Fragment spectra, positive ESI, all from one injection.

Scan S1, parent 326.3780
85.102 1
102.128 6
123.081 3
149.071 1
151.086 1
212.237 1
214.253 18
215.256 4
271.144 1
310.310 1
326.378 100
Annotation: Ion formula probably C22H48N+. RT 381 s.
Assigned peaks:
- 102.128 = C6H16N+
- 212.237 = C14H30N+
- 214.253 = C14H32N+
- 326.378 = precursor

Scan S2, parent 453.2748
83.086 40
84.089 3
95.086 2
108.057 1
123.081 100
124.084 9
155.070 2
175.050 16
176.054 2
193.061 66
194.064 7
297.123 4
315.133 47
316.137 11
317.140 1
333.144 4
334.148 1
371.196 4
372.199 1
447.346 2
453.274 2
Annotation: Ion formula probably C27H37N2O4+. RT 367 s.
Assigned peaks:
- 83.086 = C6H11+
- 123.081 = C8H11O+
- 175.050 = C9H7N2O2+
- 193.061 = C9H9N2O3+
- 315.133 = C17H19N2O4+
- 453.274 = precursor

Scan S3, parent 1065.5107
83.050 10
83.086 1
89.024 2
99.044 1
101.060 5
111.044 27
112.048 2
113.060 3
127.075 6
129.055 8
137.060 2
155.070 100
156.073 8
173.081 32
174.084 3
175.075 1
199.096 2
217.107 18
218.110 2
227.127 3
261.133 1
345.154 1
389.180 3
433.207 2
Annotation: Ion formula probably C50H81O24+. RT 370 s.
Assigned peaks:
- 83.050 = C5H7O+
- 101.060 = C5H9O2+
- 111.044 = C6H7O2+
- 127.075 = C7H11O2+
- 129.055 = C6H9O3+
- 173.081 = C8H13O4+
- 217.107 = C10H17O5+

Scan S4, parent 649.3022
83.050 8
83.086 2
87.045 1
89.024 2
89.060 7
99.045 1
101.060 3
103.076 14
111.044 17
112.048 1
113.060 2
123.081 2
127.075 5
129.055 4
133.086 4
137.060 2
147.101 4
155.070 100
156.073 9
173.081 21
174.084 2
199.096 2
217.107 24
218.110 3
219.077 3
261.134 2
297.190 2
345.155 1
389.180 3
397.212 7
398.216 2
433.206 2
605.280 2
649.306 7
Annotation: Ion formula probably C30H49O15+. RT 366 s.
Assigned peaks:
- 83.050 = C5H7O+
- 89.060 = C4H9O2+
- 103.076 = C5H11O2+
- 111.044 = C6H7O2+
- 127.075 = C7H11O2+
- 129.055 = C6H9O3+
- 173.081 = C8H13O4+
- 217.107 = C10H17O5+
- 397.212 = C17H33O10+
- 649.306 = precursor
Candidates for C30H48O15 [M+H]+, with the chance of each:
- O=C1CCCCC(=O)OCCOCCOC(=O)CCCCC(=O)OCCOCCOC(=O)CCCCC(=O)OCCOCCO1 (in silico) 22%
- something else 78%

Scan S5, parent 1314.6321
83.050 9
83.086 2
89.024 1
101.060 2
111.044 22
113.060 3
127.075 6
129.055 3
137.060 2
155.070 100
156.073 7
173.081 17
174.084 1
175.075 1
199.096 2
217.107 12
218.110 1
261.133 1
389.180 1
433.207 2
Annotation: Ion C60H100NO30+, likely [2M+NH4]+ of C30H48O15; structure open. Class: Carboxylic acids and derivatives. This ion alone may not settle the call. RT 373 s.
Assigned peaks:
- 83.050 = C5H7O+
- 111.044 = C6H7O2+
- 127.075 = C7H11O2+
- 173.081 = C8H13O4+
- 217.107 = C10H17O5+

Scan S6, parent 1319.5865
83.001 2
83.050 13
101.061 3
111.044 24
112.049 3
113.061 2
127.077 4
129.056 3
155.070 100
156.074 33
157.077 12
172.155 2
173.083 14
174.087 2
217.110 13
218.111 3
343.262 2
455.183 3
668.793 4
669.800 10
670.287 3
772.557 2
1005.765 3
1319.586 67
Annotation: Ion C60H96NaO30+, likely [2M+Na]+ of C30H48O15; structure open. Class: Carboxylic acids and derivatives. This ion alone may not settle the call. RT 373 s.
Assigned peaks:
- 83.050 = C5H7O+
- 111.044 = C6H7O2+
- 127.077 = C7H11O2+
- 173.083 = C8H13O4+
- 1319.586 = precursor

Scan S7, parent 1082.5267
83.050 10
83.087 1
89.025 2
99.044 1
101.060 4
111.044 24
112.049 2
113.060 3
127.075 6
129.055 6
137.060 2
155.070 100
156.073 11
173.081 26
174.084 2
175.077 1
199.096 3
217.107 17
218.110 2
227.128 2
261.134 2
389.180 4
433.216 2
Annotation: Ion formula probably C50H84NO24+. This ion alone may not settle the call. RT 375 s.
Assigned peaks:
- 83.050 = C5H7O+
- 101.060 = C5H9O2+
- 111.044 = C6H7O2+
- 127.075 = C7H11O2+
- 129.055 = C6H9O3+
- 173.081 = C8H13O4+
- 217.107 = C10H17O5+

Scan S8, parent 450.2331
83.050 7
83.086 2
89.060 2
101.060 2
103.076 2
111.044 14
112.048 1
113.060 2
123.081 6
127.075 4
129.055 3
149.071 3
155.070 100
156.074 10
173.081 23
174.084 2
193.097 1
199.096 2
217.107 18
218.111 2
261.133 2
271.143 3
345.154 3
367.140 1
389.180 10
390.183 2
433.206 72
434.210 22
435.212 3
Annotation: [M+NH4]+ of C20H32O10, probably 1,4,7,14,17,20-hexaoxacyclohexacosane-8,13,21,26-tetrone, O=C1CCCCC(=O)OCCOCCOC(=O)CCCCC(=O)OCCOCCO1. Class: Carboxylic acids and derivatives. RT 378 s.
Assigned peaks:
- 83.050 = C5H7O+
- 111.044 = C6H7O2+
- 123.081 = C8H11O+
- 127.075 = C7H11O2+
- 173.081 = C8H13O4+
- 217.107 = C10H17O5+
- 389.180 = C18H29O9+ loss of C2H7NO
- 433.206 = C20H33O10+ loss of NH3
Candidates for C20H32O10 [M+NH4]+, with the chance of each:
- 1,4,7,14,17,20-hexaoxacyclohexacosane-8,13,21,26-tetrone, O=C1CCCCC(=O)OCCOCCOC(=O)CCCCC(=O)OCCOCCO1 74%
- something else 26%

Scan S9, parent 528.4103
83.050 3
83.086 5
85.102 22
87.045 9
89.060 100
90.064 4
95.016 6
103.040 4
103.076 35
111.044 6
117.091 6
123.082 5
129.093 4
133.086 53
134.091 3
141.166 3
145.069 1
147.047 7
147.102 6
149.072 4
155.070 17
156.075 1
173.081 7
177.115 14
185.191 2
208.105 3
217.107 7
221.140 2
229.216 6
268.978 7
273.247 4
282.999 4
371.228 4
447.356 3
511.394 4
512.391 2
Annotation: Ion C26H58NO9+, likely [M+NH4]+ of C26H54O9; structure open. Class: Organooxygen compounds. RT 365 s.
Assigned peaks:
- 83.086 = C6H11+
- 85.102 = C6H13+
- 87.045 = C4H7O2+
- 89.060 = C4H9O2+
- 103.076 = C5H11O2+
- 111.044 = C6H7O2+
- 117.091 = C6H13O2+
- 123.082 = C8H11O+
- 147.102 = C7H15O3+
- 173.081 = C8H13O4+
- 217.107 = C10H17O5+
- 229.216 = C14H29O2+
- 371.228 = C16H35O9+
Candidates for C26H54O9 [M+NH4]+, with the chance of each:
- CCCCCCCCCCOCCOCCOCCOCCOCCOCCOCCOCCO 47%
- CC(C)CCCCCCCOCCOCCOCCOCCOCCOCCOCCOCCO 8%
- CCCCCC(CCC)COCCOCCOCCOCCOCCOCCOCCOCCO 4%
- something else 41%

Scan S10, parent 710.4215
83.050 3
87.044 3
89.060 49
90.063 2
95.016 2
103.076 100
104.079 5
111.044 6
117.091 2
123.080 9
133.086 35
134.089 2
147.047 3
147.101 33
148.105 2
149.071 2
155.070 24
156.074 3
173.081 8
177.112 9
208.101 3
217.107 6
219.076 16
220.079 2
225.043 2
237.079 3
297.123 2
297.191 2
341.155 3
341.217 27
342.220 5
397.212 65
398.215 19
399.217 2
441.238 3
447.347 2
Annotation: By mass alone: 89.060 C4H9O2+. Commonly read as 89.060 (polyethylene glycol unit), though other structures fit. Ranked ion formulas (unconfirmed): C34H65NO12P+ (score 0.20, explains 95%). RT 365 s.

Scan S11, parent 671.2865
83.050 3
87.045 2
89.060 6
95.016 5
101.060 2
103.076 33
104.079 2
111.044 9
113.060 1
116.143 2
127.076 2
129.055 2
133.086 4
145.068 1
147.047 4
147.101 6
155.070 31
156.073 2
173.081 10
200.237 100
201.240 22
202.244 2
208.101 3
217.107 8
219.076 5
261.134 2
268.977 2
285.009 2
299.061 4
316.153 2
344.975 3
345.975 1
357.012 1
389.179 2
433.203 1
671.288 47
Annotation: Ion formula C30H48NaO15+; adduct and structure open. This ion alone may not settle the call. Much of the strong signal is not assigned to this ion. RT 381 s.

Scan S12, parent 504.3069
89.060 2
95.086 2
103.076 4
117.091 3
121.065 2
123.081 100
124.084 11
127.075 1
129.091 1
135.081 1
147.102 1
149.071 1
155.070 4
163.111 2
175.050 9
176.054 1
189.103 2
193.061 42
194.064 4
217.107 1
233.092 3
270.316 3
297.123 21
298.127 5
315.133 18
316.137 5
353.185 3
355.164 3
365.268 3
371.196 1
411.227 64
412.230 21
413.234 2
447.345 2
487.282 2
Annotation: Ion C27H42N3O6+, likely [M+NH4]+ of C27H38N2O6; structure open. RT 365 s.
Assigned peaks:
- 103.076 = C5H11O2+
- 123.081 = C8H11O+
- 175.050 = C9H7N2O2+
- 193.061 = C9H9N2O3+
- 315.133 = C17H19N2O4+
- 411.227 = C24H31N2O4+ loss of C3H11NO2

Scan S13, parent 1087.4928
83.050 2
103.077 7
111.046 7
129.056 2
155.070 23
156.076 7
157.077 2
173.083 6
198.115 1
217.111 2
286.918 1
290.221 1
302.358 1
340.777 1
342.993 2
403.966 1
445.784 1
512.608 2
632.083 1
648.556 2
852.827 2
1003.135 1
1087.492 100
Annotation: Ion formula probably C50H80NaO24+. This ion alone may not settle the call. RT 370 s.
Assigned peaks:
- 83.050 = C5H7O+
- 103.077 = C5H11O2+
- 111.046 = C6H7O2+
- 129.056 = C6H9O3+
- 173.083 = C8H13O4+
- 1087.492 = precursor

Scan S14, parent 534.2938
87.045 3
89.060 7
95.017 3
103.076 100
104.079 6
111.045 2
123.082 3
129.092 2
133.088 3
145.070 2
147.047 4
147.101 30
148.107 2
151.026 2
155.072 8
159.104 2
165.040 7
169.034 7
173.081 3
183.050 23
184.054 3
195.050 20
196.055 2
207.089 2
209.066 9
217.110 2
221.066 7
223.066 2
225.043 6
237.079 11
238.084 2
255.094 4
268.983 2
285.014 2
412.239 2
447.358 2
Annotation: Ion formula probably C22H48NO11S+. This scan alone may not settle the call. RT 365 s.
Assigned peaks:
- 89.060 = C4H9O2+
- 103.076 = C5H11O2+
- 147.101 = C7H15O3+
- 165.040 = C5H9O6+
- 169.034 = C4H9O7+
- 183.050 = C5H11O7+
- 225.043 = C7H13O6S+

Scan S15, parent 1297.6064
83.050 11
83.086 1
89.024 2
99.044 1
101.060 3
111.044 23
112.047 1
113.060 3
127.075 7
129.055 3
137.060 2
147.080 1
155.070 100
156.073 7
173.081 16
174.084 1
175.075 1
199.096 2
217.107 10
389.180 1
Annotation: Ion formula probably C60H97O30+. RT 373 s.
Assigned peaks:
- 83.050 = C5H7O+
- 111.044 = C6H7O2+
- 127.075 = C7H11O2+
- 173.081 = C8H13O4+
- 217.107 = C10H17O5+

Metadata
Organism or sample type: Homo sapiens
Mass spectrometer: Q Exactive
Study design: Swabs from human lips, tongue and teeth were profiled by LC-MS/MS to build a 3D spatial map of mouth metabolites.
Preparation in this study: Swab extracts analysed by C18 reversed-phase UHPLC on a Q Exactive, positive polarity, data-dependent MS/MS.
Material: mouth swab
Method: C18 RP-UHPLC, Q Exactive, positive mode
Dataset: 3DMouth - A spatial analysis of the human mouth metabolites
